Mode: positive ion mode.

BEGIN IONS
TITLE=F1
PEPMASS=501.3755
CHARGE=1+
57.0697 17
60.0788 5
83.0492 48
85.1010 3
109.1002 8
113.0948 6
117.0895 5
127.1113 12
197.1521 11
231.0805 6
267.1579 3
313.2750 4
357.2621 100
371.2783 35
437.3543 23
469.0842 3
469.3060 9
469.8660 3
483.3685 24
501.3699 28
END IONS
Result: Best ion formula, uncertain: C28H53O7+. tR 1066 s.

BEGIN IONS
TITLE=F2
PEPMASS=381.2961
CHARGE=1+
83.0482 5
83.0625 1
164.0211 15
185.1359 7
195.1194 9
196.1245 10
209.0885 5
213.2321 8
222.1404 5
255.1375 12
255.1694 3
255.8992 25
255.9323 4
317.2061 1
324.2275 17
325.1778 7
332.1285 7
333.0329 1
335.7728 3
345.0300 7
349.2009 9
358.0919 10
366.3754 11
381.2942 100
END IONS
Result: Best ion formula, uncertain: C21H42NaO4+. Another ion of the same compound would help confirm this. tR 1069 s.

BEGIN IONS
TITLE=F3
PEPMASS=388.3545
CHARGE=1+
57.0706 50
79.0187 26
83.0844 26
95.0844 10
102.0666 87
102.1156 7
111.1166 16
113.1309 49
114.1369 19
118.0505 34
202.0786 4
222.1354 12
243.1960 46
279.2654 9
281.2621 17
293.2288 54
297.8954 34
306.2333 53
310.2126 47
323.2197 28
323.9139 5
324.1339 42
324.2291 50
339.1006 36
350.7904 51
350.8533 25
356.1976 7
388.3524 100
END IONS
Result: Best ion formula, uncertain: C24H47NNaO+. Another ion of the same compound would help confirm this. Much of the strong signal is not assigned to this ion. tR 1071 s.

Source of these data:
Organism or sample type: Mus musculus
Acquired on: 6545 Q-TOF LC/MS
Preparation in this study: BALF extracted with chloroform-methanol-water (1:3:1); Agilent 6545 Q-TOF, Poroshell 120 SB-C18 reversed-phase column, positive ESI mode, MS1 threshold 1E4, MS2 1E3.
Latitude and longitude as deposited: 40.00 N, 83.02 W
Health: ARDS
Treatment: ARDS, engineered EVs (IL10)
Extract: chloroform-methanol-water (1:3:1)
Material: bronchoalveolar lavage fluid
Dataset: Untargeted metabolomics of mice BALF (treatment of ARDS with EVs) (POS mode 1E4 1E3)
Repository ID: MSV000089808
